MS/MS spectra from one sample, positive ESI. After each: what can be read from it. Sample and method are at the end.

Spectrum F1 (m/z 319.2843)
83.0856; 0.083 [C6H11+] / 85.1013; 1.000 [C6H13+] / 87.0806; 0.206 [C5H11O+] / 89.0598; 0.167 / 99.1170; 0.061 [C7H15+] / 103.0754; 0.286 [C5H11O2+] / 141.1641; 0.049 [C10H21+] / 151.0966; 0.095 [C6H15O4+] / 161.0420; 0.047 / 175.0577; 0.087 / 185.1901; 0.041 [C12H25O+] / 189.0732; 0.096 / 203.0889; 0.079 / 217.1046; 0.066 / 231.1201; 0.073 / 243.2317; 0.065 [C15H31O2+] / 245.1362; 0.060 / 269.2273; 0.062
What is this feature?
[M+H]+ of C18H38O4; a weak lead is Triethylene Glycol Monododecyl Ether, CCCCCCCCCCCCOCCOCCOCCO or something close to it. Likely class: Organooxygen compounds. RT = 10.9 min

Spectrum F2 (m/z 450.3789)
81.0702; 0.122 [C6H9+] / 93.0700; 0.117 [C7H9+] / 95.0855; 0.124 [C7H11+] / 107.0856; 0.274 [C8H11+] / 109.1012; 0.111 [C8H13+] / 121.1012; 0.104 [C9H13+] / 123.1169; 0.172 [C9H15+] / 133.1012; 0.308 [C10H13+] / 145.1224; 1.000 [C8H17O2+] / 151.1118; 0.114 [C10H15O+] / 153.0910; 0.094 [C9H13O2+] / 159.1172; 0.092 [C12H15+] / 163.0755; 0.246 [C10H11O2+] / 187.1483; 0.097 [C14H19+] / 195.1382; 0.204 [C12H19O2+] / 199.1328; 0.119 [C11H19O3+] / 223.1688; 0.118 [C14H23O2+] / 325.2713; 0.159
What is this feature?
Ion formula probably C24H52NO6+. This ion alone may not settle the call. RT = 10.9 min

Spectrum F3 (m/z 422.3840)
83.0856; 0.021 / 85.0650; 0.020 / 85.1014; 0.075 [C6H13+] / 87.0442; 0.023 / 89.0598; 0.210 / 95.0856; 0.044 [C7H11+] / 133.0860; 0.127 / 140.1071; 0.059 / 151.0966; 0.024 / 152.0616; 0.021 / 157.1338; 0.038 / 165.0701; 0.023 / 167.0857; 1.000 / 177.1121; 0.036 / 195.1229; 0.234 [C8H19O5+] / 227.2008; 0.709 [C14H27O2+] / 377.3267; 0.246 [C21H45O5+] / 422.3814; 0.125 [precursor]
Which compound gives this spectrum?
Ion C23H52NO5+, likely [M+NH4]+ of C23H48O5; structure open. RT = 11.0 min.
Ranked candidates for C23H48O5 [M+NH4]+: 2-[2-[2-(2-pentadecoxyethoxy)ethoxy]ethoxy]ethanol, CCCCCCCCCCCCCCCOCCOCCOCCOCCO: 16%; something else: 84%

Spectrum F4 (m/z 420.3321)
75.0443; 0.154 [C3H7O2+] / 81.0701; 0.085 [C6H9+] / 83.0493; 0.407 [C5H7O+] / 85.0649; 0.141 [C5H9O+] / 93.0547; 0.114 [C3H9O3+] / 95.0857; 0.142 [C7H11+] / 99.0441; 0.524 [C5H7O2+] / 99.0805; 0.169 [C6H11O+] / 101.0597; 0.356 [C5H9O2+] / 103.0754; 0.127 [C5H11O2+] / 107.0854; 0.084 [C8H11+] / 109.1013; 0.175 [C8H13+] / 117.0546; 0.562 [C5H9O3+] / 127.1119; 0.094 [C8H15O+] / 183.1383; 0.150 [C11H19O2+] / 199.1329; 1.000 [C11H19O3+] / 297.2431; 0.104 / 327.2534; 0.126 [C19H35O4+]
Best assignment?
Ion formula probably C22H46NO6+. RT = 10.9 min

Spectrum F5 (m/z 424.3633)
85.1013; 0.129 [C6H13+] / 87.0442; 0.023 / 89.0598; 1.000 / 105.0337; 0.022 / 107.0704; 0.027 / 133.0860; 0.738 / 151.0967; 0.075 [C6H15O4+] / 163.0755; 0.060 / 177.1124; 0.112 / 195.1229; 0.056 [C8H19O5+] / 239.1492; 0.839 [C10H23O6+] / 407.3374; 0.040 [C22H47O6+]
Identity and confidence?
Likely Laureth-5, CCCCCCCCCCCCOCCOCCOCCOCCOCCO or a close isomer (C22H46O6, [M+NH4]+). Likely class: Organooxygen compounds. RT = 10.9 min.
Ranked candidates for C22H46O6 [M+NH4]+: Laureth-5, CCCCCCCCCCCCOCCOCCOCCOCCOCCO: 80%; something else: 20%

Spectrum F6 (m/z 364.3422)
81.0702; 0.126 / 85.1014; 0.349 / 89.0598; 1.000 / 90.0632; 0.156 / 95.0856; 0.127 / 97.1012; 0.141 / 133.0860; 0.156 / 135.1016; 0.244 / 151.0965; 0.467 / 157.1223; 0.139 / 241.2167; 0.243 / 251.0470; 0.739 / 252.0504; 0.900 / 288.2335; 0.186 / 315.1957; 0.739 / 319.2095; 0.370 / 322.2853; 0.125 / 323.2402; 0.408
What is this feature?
Ion formula probably C20H46NO4+. A better scan would help confirm this. RT = 11.0 min

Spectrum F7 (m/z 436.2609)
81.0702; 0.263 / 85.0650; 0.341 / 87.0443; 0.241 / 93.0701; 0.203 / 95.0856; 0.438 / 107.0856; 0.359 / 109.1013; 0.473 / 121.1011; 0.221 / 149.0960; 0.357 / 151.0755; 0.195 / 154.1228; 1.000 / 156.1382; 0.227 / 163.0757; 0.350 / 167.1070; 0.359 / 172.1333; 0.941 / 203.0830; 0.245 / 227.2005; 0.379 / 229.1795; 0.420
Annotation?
By mass alone: 172.1333 C9H18NO2+, 167.1070 C10H15O2+, 156.1382 C9H18NO+, 154.1228 C9H16NO+, 151.0755 C9H11O2+, 149.0960 C10H13O+, 121.1011 C9H13+, 109.1013 C8H13+, 107.0856 C8H11+, 95.0856 C7H11+, 93.0701 C7H9+, 87.0443 C4H7O2+, 85.0650 C5H9O+, 81.0702 C6H9+. Formula candidates: C24H39NO4P+ (100% of fragment height). RT = 11.0 min

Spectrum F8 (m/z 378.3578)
83.0856; 0.063 [C6H11+] / 85.1013; 0.464 [C6H13+] / 86.1046; 0.114 / 87.0442; 0.089 [C4H7O2+] / 89.0598; 1.000 / 90.0630; 0.144 / 107.0704; 0.069 [C4H11O3+] / 129.0186; 0.082 / 133.0861; 0.429 / 134.0894; 0.127 / 151.0966; 0.608 [C6H15O4+] / 185.0811; 0.065 / 195.1229; 0.269 / 196.1259; 0.159 / 227.1431; 0.114 / 333.2251; 0.502 / 333.3010; 0.216 [C19H41O4+] / 378.3586; 0.098 [precursor]
What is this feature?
[M+NH4]+ of C21H44O4; a weak lead is 2-[2-(2-pentadecoxyethoxy)ethoxy]ethanol, CCCCCCCCCCCCCCCOCCOCCOCCO or something close to it. RT = 11.0 min.
Ranked candidates for C21H44O4 [M+NH4]+: 2-[2-(2-pentadecoxyethoxy)ethoxy]ethanol, CCCCCCCCCCCCCCCOCCOCCOCCO: 23%; something else: 77%

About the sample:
Source given for the study: environmental samples
Acquired on: Q Exactive
Study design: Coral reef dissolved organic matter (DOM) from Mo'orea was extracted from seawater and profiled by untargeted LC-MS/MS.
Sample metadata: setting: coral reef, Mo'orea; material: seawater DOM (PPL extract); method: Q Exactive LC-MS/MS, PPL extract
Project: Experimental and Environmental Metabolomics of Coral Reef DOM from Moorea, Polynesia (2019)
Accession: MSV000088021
